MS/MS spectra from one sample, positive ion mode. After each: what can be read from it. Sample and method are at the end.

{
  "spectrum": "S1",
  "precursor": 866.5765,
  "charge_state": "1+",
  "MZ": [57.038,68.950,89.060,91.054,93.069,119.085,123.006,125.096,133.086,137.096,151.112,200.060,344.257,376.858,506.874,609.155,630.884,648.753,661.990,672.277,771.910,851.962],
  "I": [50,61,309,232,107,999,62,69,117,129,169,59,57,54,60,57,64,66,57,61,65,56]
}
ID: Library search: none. No formula scored well. By mass alone: 151.112 C10H15O+, 137.096 C9H13O+, 133.086 C6H13O3+, 125.096 C8H13O+, 119.085 C9H11+, 93.069 C7H9+, 91.054 C7H7+, 89.060 C4H9O2+. Retention time: 834 s.

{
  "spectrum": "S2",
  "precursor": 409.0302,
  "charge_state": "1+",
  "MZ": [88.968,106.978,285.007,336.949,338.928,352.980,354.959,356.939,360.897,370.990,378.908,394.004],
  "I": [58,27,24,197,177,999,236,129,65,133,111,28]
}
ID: Reads as inorganic or metal-containing ion. Retention time: 1044 s.

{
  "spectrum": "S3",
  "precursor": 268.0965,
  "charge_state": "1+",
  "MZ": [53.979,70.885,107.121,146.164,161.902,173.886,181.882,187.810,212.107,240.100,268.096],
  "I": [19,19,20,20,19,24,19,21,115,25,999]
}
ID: The ion is C16H14NO3+. Retention time: 985 s.

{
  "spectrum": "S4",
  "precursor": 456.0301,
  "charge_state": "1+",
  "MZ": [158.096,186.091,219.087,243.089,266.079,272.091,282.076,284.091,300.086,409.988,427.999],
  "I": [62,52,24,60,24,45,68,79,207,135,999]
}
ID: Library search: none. No formula scored well. Mass differences fit C2H4 to 427.999, C2H6O to 409.988. By mass alone: 158.096 C11H12N+. Retention time: 851 s.

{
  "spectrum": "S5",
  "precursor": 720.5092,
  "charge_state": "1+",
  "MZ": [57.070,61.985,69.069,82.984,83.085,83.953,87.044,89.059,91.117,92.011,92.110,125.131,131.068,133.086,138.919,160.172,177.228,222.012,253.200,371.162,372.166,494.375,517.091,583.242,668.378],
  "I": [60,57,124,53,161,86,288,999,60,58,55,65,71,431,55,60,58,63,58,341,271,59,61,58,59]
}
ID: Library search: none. No formula scored well. By mass alone: 133.086 C6H13O3+, 89.059 C4H9O2+, 87.044 C4H7O2+, 69.069 C5H9+, 57.070 C4H9+. Retention time: 1049 s.

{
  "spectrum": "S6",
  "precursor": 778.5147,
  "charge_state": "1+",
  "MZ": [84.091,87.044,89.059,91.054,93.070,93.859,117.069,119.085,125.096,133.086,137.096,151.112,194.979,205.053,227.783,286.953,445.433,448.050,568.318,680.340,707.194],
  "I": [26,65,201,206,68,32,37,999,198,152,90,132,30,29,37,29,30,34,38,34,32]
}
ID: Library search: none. No formula scored well. By mass alone: 151.112 C10H15O+, 137.096 C9H13O+, 133.086 C6H13O3+, 125.096 C8H13O+, 119.085 C9H11+, 93.070 C7H9+, 91.054 C7H7+, 89.059 C4H9O2+, 87.044 C4H7O2+. Retention time: 818 s.

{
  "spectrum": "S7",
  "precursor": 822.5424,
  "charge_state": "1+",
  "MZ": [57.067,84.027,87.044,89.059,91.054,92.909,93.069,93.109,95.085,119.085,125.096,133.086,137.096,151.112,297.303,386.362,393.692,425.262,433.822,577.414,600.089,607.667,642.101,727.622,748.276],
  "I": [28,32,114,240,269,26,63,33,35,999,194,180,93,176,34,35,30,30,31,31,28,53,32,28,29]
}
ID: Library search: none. No formula scored well. By mass alone: 151.112 C10H15O+, 137.096 C9H13O+, 133.086 C6H13O3+, 125.096 C8H13O+, 119.085 C9H11+, 93.069 C7H9+, 91.054 C7H7+, 89.059 C4H9O2+, 87.044 C4H7O2+. Retention time: 827 s.

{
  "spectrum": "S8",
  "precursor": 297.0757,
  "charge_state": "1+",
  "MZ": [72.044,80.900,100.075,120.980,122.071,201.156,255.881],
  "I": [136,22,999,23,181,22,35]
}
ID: Ion C10H21N2O2S3+, likely [M+H]+ of C10H20N2O2S3; structure open. Another ion of the same compound would help confirm this. Retention time: 905 s.
Peak formulas, by exact mass: 72.044: C3H6NO+; 100.075: C5H10NO+

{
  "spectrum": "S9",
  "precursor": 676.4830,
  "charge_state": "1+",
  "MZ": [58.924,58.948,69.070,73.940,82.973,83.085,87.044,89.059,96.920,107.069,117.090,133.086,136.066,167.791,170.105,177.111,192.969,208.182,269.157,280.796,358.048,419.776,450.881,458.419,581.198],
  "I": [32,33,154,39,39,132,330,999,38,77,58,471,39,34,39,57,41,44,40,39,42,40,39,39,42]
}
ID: Tentatively CCCCCCCCOCCOCCOCCOCCOCCOCCOCCOCCOCCOCCOCCOCCO (C32H66O13, [M+NH4]+). Class: Organooxygen compounds. Retention time: 1047 s.
Ranked candidates for C32H66O13 [M+NH4]+: CCCCCCCCOCCOCCOCCOCCOCCOCCOCCOCCOCCOCCOCCOCCO: 65%; other: 35%
Peak formulas, by exact mass: 69.070: C5H9+; 83.085: C6H11+; 87.044: C4H7O2+; 89.059: C4H9O2+; 117.090: C6H13O2+; 133.086: C6H13O3+; 177.111: C8H17O4+

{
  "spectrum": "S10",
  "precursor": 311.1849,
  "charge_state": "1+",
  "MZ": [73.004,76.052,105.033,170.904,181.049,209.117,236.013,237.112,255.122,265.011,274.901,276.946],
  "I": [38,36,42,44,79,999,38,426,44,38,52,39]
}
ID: Ion C17H27O5+, likely [M+H]+ of C17H26O5; structure open. Retention time: 911 s.
Peak formulas, by exact mass: 105.033: C7H5O+; 181.049: C9H9O4+; 209.117: C12H17O3+; 237.112: C13H17O4+ (loss of C4H10O); 255.122: C13H19O5+ (loss of C4H8)

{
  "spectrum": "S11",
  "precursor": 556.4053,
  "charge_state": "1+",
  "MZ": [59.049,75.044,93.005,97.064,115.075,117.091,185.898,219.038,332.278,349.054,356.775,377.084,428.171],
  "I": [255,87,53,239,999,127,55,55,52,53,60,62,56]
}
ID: Ion formula probably C27H58NO10+. Retention time: 889 s.
Peak formulas, by exact mass: 59.049: C3H7O+; 75.044: C3H7O2+; 97.064: C6H9O+; 115.075: C6H11O2+; 117.091: C6H13O2+; 332.278: C18H38NO4+

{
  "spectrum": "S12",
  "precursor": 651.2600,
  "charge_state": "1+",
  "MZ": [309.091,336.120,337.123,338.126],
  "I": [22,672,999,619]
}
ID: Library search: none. Ranked ion formulas (unconfirmed): C27H43N2O16+ (96% of fragment height). Retention time: 939 s.

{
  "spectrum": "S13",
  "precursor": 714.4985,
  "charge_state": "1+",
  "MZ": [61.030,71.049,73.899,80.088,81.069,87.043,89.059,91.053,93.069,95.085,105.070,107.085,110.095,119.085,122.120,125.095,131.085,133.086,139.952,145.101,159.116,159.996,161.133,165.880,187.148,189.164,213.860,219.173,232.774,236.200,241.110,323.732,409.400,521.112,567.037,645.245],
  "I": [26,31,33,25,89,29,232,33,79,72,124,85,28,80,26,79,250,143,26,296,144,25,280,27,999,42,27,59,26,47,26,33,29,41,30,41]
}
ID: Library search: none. No formula scored well. By mass alone: 161.133 C12H17+, 159.116 C12H15+, 145.101 C11H13+, 133.086 C6H13O3+, 131.085 C10H11+, 105.070 C8H9+, 93.069 C7H9+, 89.059 C4H9O2+, 81.069 C6H9+. Retention time: 1058 s.

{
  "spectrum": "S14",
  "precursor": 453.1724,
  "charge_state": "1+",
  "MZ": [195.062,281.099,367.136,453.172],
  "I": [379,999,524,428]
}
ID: Tentatively CC1CC(=O)OC(C)CC(=O)OC(C)CC(=O)OC(C)CC(=O)OC(C)CC(=O)O1 (C20H30O10, [M+Na]+). Class: Carboxylic acids and derivatives. Retention time: 969 s.
Ranked candidates for C20H30O10 [M+Na]+: CC1CC(=O)OC(C)CC(=O)OC(C)CC(=O)OC(C)CC(=O)OC(C)CC(=O)O1: 51%; CCC1OC(=O)C(CC)OC(=O)C(CC)OC(=O)C(CC)OC(=O)C(CC)OC1=O: 4%; other: 45%
Peak formulas, by exact mass: 195.062: C8H12NaO4+; 281.099: C12H18NaO6+; 367.136: C16H24NaO8+ (loss of C4H6O2); 453.172: precursor

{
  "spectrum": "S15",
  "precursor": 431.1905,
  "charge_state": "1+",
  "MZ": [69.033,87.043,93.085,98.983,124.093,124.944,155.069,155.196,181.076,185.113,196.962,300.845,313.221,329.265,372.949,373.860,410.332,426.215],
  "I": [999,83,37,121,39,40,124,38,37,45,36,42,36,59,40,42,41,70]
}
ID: Ion C20H31O10+, likely [M+H]+ of C20H30O10; structure open. Another ion of the same compound would help confirm this. Retention time: 971 s.
Peak formulas, by exact mass: 69.033: C4H5O+; 87.043: C4H7O2+; 155.069: C8H11O3+

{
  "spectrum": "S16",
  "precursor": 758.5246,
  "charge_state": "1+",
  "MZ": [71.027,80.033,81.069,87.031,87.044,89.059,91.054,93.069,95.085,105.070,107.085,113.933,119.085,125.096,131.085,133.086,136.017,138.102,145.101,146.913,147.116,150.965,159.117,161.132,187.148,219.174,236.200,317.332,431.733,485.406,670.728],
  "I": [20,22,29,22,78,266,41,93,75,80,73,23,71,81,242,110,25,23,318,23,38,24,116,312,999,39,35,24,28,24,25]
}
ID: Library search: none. Ranked ion formulas (unconfirmed): C37H76NO14+ (98% of fragment height). By mass alone: 161.132 C12H17+, 159.117 C12H15+, 145.101 C11H13+, 133.086 C6H13O3+, 131.085 C10H11+, 125.096 C8H13O+, 119.085 C9H11+, 107.085 C8H11+, 105.070 C8H9+, 95.085 C7H11+, 93.069 C7H9+, 89.059 C4H9O2+, 87.044 C4H7O2+. Retention time: 1059 s.

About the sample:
MS platform: Q Exactive
This injection: run type: blank
Title: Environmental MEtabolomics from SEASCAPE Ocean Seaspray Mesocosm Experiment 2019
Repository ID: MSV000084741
